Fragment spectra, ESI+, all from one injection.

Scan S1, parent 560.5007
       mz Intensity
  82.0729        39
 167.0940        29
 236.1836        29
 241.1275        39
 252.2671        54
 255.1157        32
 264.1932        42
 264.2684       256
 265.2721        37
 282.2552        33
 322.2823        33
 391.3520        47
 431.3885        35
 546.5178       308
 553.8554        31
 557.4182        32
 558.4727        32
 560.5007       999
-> Tentative composition C36H66NO3+. Observed at 835 s.

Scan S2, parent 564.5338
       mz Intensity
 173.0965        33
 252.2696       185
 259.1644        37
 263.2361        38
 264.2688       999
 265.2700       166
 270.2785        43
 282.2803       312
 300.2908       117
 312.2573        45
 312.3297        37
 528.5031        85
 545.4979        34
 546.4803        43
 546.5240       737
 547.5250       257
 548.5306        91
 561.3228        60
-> Ion formula C36H70NO3+; adduct and structure open. A better scan would help confirm this. Observed at 839 s.

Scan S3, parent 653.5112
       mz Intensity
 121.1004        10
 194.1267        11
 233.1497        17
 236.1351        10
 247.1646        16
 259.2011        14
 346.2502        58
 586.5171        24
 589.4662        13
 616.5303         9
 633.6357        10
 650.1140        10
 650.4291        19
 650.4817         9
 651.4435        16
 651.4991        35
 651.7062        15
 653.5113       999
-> Tentative composition C40H70NaO5+. Another ion of the same compound would help confirm this. Observed at 840 s.

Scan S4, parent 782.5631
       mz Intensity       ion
 124.0854        74
 146.9803       229 C2H5NaO4P+
 184.0721       192
 405.2574        55
 555.3336        72
 561.6594        51
 577.5167       134 C37H69O4+
 599.5032       144 C39H67O4+
 619.4240        49 C31H65NaO8P+
 633.5165        49
 721.5060        46 C40H75NaO7P+
 723.4884       140 C39H73NaO8P+
 778.0396        49
 778.5094        49
 778.5869        53
 779.5018       163
 779.5608        99
 782.5667       999 C42H82NNaO8P+ (precursor)
-> Probably PC 34:1, C42H82NO8P, as [M+Na]+. (p = 0.75). Observed at 843 s.

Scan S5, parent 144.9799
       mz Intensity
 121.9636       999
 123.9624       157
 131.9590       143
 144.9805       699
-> Likely inorganic or metal-containing ion. (p = 0.80). Observed at 845 s.

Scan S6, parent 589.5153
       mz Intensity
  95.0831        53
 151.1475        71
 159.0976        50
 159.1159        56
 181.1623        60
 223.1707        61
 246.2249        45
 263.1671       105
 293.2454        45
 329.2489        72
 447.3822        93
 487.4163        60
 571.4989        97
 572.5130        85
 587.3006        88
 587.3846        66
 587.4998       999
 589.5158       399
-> Tentative composition C38H69O4+. A better scan would help confirm this. Observed at 867 s.

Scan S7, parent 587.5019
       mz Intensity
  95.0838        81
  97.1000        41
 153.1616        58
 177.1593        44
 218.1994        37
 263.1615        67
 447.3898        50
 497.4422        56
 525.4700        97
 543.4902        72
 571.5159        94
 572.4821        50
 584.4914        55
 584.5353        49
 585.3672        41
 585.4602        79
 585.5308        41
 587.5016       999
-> Tentative composition C38H67O4+. A better scan would help confirm this. Observed at 868 s.

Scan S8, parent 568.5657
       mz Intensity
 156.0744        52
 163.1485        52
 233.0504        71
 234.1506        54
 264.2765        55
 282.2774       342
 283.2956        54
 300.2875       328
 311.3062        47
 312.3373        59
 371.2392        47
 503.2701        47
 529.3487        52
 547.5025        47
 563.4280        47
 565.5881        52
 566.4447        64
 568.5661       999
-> Ion formula C36H74NO3+; adduct and structure open. Observed at 869 s.

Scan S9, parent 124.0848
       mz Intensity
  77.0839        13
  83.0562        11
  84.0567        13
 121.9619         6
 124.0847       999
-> Tentative composition C4H11N3Na+. A better scan would help confirm this. Observed at 870 s.

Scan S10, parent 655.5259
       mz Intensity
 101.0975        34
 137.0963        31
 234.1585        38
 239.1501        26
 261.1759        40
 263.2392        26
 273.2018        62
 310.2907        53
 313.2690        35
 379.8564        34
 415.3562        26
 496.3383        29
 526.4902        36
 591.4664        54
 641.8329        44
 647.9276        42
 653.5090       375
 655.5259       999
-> Tentative composition C40H72NaO5+. A better scan would help confirm this. Observed at 870 s.

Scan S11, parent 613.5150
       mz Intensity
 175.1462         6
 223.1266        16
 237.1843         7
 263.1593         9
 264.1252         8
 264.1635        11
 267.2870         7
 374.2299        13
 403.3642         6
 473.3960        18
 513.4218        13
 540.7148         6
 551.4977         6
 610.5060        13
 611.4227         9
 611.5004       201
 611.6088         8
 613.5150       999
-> Tentative composition C38H70NaO4+. A better scan would help confirm this. Observed at 873 s.

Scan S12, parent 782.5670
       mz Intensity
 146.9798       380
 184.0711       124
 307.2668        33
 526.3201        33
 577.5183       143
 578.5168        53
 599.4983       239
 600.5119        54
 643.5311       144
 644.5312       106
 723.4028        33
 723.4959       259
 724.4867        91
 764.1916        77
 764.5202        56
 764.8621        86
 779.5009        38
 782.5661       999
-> Tentative composition C42H82NNaO8P+. Observed at 873 s.

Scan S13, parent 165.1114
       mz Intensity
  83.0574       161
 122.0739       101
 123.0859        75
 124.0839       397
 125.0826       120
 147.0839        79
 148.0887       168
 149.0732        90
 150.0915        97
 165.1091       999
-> Tentative composition C6H14N4Na+. A better scan would help confirm this. Observed at 876 s.

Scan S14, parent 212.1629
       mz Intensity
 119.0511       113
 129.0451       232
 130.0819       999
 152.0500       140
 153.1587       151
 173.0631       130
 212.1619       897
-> Ion formula C12H22NO2+; adduct and structure open. A better scan would help confirm this. Some main peaks are unassigned, so the spectrum may be mixed. Observed at 876 s.

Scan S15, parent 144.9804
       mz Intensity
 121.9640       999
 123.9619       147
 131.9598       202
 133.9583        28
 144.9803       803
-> Likely inorganic or metal-containing ion. (p = 0.80). Observed at 878 s.

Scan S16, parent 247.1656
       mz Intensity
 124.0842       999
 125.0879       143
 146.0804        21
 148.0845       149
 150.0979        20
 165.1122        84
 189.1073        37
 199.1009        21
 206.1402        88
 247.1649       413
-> Ion formula C12H19N6+; adduct and structure open. A better scan would help confirm this. Some main peaks are unassigned, so the spectrum may be mixed. Observed at 878 s.

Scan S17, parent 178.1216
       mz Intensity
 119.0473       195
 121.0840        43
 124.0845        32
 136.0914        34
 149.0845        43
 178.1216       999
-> Ion formula C11H16NO+; adduct and structure open. A better scan would help confirm this. Observed at 878 s.

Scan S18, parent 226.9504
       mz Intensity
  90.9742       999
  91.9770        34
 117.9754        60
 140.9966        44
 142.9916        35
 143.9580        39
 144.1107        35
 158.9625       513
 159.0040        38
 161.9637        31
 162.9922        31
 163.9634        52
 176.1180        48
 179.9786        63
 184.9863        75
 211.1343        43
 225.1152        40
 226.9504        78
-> Likely inorganic or metal-containing ion. (p = 0.80). Observed at 879 s.

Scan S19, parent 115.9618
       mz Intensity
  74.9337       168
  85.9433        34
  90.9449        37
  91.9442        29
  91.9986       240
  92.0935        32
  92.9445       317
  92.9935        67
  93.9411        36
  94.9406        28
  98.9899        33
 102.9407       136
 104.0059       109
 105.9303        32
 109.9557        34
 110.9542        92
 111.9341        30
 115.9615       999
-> Likely inorganic or metal-containing ion. A better scan would help confirm this. (p = 0.77). Observed at 884 s.

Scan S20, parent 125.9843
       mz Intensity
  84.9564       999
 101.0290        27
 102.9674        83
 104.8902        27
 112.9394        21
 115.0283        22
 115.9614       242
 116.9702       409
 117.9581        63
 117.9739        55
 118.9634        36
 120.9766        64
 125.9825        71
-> Likely inorganic or metal-containing ion. (p = 0.80). Observed at 885 s.

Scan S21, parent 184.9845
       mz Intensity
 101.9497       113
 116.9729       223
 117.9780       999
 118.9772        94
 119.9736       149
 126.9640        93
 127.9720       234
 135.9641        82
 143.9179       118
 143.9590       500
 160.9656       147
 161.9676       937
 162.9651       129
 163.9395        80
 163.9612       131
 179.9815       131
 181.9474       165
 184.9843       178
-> Likely inorganic or metal-containing ion. (p = 0.80). Observed at 885 s.

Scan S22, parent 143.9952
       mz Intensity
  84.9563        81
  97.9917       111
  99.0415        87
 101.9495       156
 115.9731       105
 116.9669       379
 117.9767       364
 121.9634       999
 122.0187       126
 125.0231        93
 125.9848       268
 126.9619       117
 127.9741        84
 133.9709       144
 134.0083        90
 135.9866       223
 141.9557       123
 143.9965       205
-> Likely inorganic or metal-containing ion. (p = 0.65). Observed at 886 s.

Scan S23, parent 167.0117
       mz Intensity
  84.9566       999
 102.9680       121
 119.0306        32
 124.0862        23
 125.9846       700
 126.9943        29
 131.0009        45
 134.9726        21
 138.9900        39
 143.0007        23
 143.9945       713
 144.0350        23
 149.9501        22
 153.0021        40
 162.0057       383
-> Likely inorganic or metal-containing ion. (p = 0.80). Observed at 888 s.

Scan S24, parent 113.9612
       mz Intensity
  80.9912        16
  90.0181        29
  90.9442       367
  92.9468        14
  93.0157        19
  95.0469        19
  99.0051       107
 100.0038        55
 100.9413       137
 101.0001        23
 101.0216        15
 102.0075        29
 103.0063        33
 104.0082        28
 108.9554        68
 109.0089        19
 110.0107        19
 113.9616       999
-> Likely inorganic or metal-containing ion. A better scan would help confirm this. (p = 0.56). Observed at 888 s.

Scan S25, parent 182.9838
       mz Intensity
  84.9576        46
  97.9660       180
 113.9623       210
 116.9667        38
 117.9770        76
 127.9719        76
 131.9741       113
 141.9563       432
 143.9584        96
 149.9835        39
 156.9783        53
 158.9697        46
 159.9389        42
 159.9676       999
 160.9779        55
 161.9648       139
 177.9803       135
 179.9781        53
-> Likely inorganic or metal-containing ion. (p = 0.80). Observed at 889 s.

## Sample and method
Organism or sample type: Mus musculus
Acquired on: maXis
Health: NASH, HCC, no IgA
Method: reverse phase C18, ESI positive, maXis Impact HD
Treatment: high-fat diet
Extract: ethanol-water (9:1)
Strain: C57Bl/6
Antibiotics: none
Material: feces
Genotype: Iga knockout
Time: 11 months
Data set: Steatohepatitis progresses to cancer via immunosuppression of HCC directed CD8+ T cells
